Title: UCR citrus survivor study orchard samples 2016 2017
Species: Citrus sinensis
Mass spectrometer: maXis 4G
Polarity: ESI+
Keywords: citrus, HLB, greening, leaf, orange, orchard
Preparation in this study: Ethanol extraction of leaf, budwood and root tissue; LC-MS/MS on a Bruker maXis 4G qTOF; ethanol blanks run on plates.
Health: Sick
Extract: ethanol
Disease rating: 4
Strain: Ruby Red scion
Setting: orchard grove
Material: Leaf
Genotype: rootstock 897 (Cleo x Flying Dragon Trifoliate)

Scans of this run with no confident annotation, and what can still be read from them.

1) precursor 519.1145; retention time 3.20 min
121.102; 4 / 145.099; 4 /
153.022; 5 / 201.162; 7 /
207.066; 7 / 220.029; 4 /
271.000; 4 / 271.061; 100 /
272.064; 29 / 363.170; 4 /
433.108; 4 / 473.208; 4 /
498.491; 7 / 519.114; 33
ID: C24H23O13+; most likely C24H22O13 as [M+H]+. No structure assigned.
Peak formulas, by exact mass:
- 121.102 = C9H13+
- 207.066 = C11H11O4+
- 271.061 = C15H11O5+
- 433.108 = C21H21O10+
- 519.114 = C24H23O13+ precursor

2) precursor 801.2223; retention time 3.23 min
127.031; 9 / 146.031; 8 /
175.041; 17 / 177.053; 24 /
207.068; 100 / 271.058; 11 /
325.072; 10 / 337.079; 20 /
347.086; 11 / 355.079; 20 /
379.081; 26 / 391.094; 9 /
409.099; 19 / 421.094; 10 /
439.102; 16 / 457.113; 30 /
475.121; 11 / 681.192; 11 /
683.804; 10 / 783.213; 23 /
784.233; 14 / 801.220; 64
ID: Tentative composition C38H41O19+.
Peak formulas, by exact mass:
- 177.053 = C10H9O3+
- 271.058 = C15H11O5+
- 325.072 = C18H13O6+
- 355.079 = C19H15O7+
- 379.081 = C21H15O7+
- 391.094 = C26H15O4+
- 439.102 = C23H19O9+
- 457.113 = C23H21O10+
- 475.121 = C23H23O11+
- 783.213 = C38H39O18+
- 801.220 = C38H41O19+ precursor
Possible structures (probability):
- 7% 6'''-O-Sinapoylsaponarin, COc1cc(C=CC(=O)OCC2OC(Oc3cc4oc(-c5ccc(O)cc5)cc(=O)c4c(O)c3C3OC(CO)C(O)C(O)C3O)C(O)C(O)C2O)cc(OC)c1O as [M+H]+
- 6% COc1cc(C=CC(=O)OCC2OC(Oc3c(-c4ccc(O)cc4)oc4cc(OC5OC(C)C(O)C(O)C5O)cc(O)c4c3=O)C(O)C(O)C2O)cc(OC)c1O as [M+H]+
- 4% COc1cc(C=CC(=O)OC2C(COC3OC(CO)C(O)C(O)C3O)OC(Oc3cc4ccc(O)cc4[o+]c3-c3ccc(O)c(O)c3)C(O)C2O)cc(OC)c1O as [M]+
- 3% 2''-O-(6-sinapoylglucosyl)isovitexin, COc1cc(C=CC(=O)OCC2OC(OC3C(c4c(O)cc5oc(-c6ccc(O)cc6)cc(=O)c5c4O)OC(CO)C(O)C3O)C(O)C(O)C2O)cc(OC)c1O as [M+H]+
- 3% COc1cc(C=CC(=O)Oc2cc3oc(-c4ccc(OC5OC(CO)C(O)C(O)C5O)cc4)cc(=O)c3c(O)c2C2OC(CO)C(O)C(O)C2O)cc(OC)c1O as [M+H]+
- 77% something else

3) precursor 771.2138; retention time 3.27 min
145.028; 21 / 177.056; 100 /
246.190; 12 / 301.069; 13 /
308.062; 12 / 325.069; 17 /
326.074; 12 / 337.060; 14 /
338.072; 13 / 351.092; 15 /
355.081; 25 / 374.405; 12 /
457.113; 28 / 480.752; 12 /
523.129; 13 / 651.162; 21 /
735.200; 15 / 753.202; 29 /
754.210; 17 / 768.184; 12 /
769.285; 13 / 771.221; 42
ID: Tentative composition C37H39O18+.
Peak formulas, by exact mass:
- 145.028 = C9H5O2+
- 177.056 = C10H9O3+
- 301.069 = C16H13O6+
- 325.069 = C18H13O6+
- 337.060 = C8H17O14+
- 351.092 = C13H19O11+
- 355.081 = C19H15O7+
- 457.113 = C23H21O10+
- 523.129 = C20H27O16+
- 753.202 = C37H37O17+
- 771.221 = C37H39O18+ precursor
